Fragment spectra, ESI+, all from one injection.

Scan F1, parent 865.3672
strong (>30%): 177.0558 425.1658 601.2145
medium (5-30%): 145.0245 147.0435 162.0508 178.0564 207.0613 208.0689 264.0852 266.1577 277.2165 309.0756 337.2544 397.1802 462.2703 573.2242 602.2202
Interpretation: Ion formula probably C46H57O16+. This scan alone may not settle the call. Elutes at 4.5 min.

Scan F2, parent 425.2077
strong (>30%): 145.0277 [C9H5O2+] 147.0445 [C9H7O2+] 177.0541 [C10H9O3+]
medium (5-30%): 86.0964 [C5H12N+] 130.0599 147.1177 148.0469 149.0584 178.0572 179.1415 185.1328 [C14H17+]
weak (<5%): 97.0362 110.0721 117.0330 [C8H5O+] 135.0408 150.0597 179.0651 [C5H11N2O5+] 238.0242
Interpretation: Ion C24H29N2O5+, likely [M+H]+ of C24H28N2O5; structure open. Elutes at 4.5 min.

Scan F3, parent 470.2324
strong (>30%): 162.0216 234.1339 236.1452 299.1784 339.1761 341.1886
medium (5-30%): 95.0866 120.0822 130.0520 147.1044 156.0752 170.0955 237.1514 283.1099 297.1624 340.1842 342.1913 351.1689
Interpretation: Losses from the precursor: C5H7NO3 to 341.1886. Fragments with one fitting formula: 170.0955 C12H12N+. Elutes at 4.8 min.

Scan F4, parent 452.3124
strong (>30%): 110.0717 [C5H8N3+] 452.3080 [precursor]
medium (5-30%): 83.0610 [C4H7N2+] 93.0443 [C5H5N2+] 95.0616 112.0863 [C5H10N3+] 120.0851 131.0815 [C5H11N2O2+] 133.1025 139.1095 149.1400 151.1111 [C10H15O+] 156.0781 177.0573 178.1336 [C10H16N3+] 204.0996 274.1877 406.3058 [C23H40N3O3+ (loss of CH2O2)]
Interpretation: Ion formula probably C24H42N3O5+. Elutes at 4.8 min.
Candidates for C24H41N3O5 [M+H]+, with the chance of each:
- O=C(O)CCCCCCCCCCCCCCCCC(=O)NC(Cc1cnc[nH]1)C(=O)O (in silico) 0.16
- not listed 0.84

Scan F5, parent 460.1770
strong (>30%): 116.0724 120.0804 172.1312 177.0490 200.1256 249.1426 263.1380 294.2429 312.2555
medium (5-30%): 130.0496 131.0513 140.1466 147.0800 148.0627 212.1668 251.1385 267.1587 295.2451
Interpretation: Fragments with one fitting formula: 130.0496 C5H8NO3+, 120.0804 C8H10N+. Possible markers: 120.0804 (phenylalanine immonium). Elutes at 4.4 min.

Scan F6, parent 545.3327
strong (>30%): 176.1068 [C11H14NO+]
medium (5-30%): 116.0704 [C5H10NO2+] 177.1086 289.1898 [C17H25N2O2+] 317.1861 [C18H25N2O3+]
weak (<5%): 158.0957 290.1950
Interpretation: Ion C29H45N4O6+, likely [M+H]+ of C29H44N4O6; structure open. Elutes at 4.4 min.

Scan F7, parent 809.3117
strong (>30%): 177.0549 [C10H9O3+] 207.0645 [C11H11O4+] 265.1520 441.1992 [C21H31NO9+•]
medium (5-30%): 145.0293 178.0583 208.0697 266.1567 291.1353 351.1111 [C23H15N2O2+] 369.1184 [C17H21O9+] 442.1989 [C28H28NO4+] 633.2653 [C31H41N2O12+ (loss of C10H8O3)]
weak (<5%): 146.0621 175.0364 192.0622 292.1322 634.2679
Interpretation: Ion formula probably C41H49N2O15+. Elutes at 4.5 min.

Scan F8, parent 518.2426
strong (>30%): 277.1772 438.2844 [C24H40NO6+ (loss of SO3)]
medium (5-30%): 85.0304 123.0469 [C4H11O2S+] 126.0259 156.0812 [C11H10N+] 177.0557 184.0638 [C5H14NO4S+] 195.1076 201.1700 203.1074 206.1200 [C9H20NO2S+] 217.1224 [C14H17O2+] 249.1852 [C16H25O2+] 278.1868 284.1045 [C17H16O4+•] 295.1888 [C17H27O4+] 439.2866
Interpretation: Ion C24H40NO9S+, likely [M+H]+ of C24H39NO9S; structure open. This scan alone may not settle the call. Elutes at 4.8 min.
Candidates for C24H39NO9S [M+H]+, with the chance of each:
- C[N+](C)(C)CC(CC(=O)[O-])OC(=O)CCCCCCCCCCc1cc(O)cc(OS(=O)(=O)O)c1 (in silico) 0.16
- not listed 0.84

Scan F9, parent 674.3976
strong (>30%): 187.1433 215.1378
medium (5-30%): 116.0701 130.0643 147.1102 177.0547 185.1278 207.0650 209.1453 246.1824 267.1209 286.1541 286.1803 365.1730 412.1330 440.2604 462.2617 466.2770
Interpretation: Fragments with one fitting formula: 130.0643 C9H8N+, 116.0701 C5H10NO2+. Elutes at 4.6 min.

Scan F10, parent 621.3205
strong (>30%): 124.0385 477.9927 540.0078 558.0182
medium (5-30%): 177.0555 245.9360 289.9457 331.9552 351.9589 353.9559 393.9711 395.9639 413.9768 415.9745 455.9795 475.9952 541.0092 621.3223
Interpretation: Ion C29H45N6O9+, likely [M+H]+ of C29H44N6O9; structure open. Much of the strong signal is not assigned to this ion. Elutes at 4.9 min.

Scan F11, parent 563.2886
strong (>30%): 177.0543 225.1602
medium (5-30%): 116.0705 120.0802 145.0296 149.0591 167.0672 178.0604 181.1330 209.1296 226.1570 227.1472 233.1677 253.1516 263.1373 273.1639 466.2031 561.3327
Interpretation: Fragments with one fitting formula: 120.0802 C8H10N+, 116.0705 C5H10NO2+. Elutes at 4.7 min.

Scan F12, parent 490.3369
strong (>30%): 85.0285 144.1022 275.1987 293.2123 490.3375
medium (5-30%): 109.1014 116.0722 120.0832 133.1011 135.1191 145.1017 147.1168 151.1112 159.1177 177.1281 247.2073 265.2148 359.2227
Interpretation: Ion formula probably C25H48NO8+. Elutes at 4.4 min.

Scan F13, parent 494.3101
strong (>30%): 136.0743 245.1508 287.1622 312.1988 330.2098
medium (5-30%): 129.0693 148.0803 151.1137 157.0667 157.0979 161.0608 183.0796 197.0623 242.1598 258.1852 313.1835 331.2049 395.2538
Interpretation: Ion formula probably C27H44NO7+. This scan alone may not settle the call. Elutes at 4.8 min.

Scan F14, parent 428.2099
strong (>30%): 165.0914 [C10H13O2+]
medium (5-30%): 84.0796 [C5H10N+] 110.0752 125.0697 130.0551 130.0868 [C6H12NO2+] 134.0945 137.0972 148.0634 157.1016 [C12H13+] 166.0892 [C6H16NO2S+] 168.1354 177.0542 [C10H9O3+] 182.1027 [C6H16NO5+] 212.0709 214.1257 [C11H20NOS+] 341.1028 376.1962
Interpretation: Ion formula probably C21H34NO6S+. Elutes at 4.5 min.
Candidates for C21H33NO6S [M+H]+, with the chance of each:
- Cc1c(C)c2c(c(C)c1O)CCC(C)(CCCC(C)C(=O)NCCS(=O)(=O)O)O2 (in silico) 0.11
- not listed 0.89

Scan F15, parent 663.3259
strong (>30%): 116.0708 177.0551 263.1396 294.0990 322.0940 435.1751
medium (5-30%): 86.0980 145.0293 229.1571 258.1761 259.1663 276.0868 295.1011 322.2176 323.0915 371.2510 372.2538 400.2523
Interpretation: Fragments with one fitting formula: 116.0708 C5H10NO2+. Elutes at 4.6 min.

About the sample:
Species: Mus musculus
Acquired on: maXis
Preparation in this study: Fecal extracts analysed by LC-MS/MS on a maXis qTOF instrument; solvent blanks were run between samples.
Time: 48 hours
Method: maXis qTOF, LC-MS/MS
Treatment: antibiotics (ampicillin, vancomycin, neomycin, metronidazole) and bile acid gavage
Material: feces
Data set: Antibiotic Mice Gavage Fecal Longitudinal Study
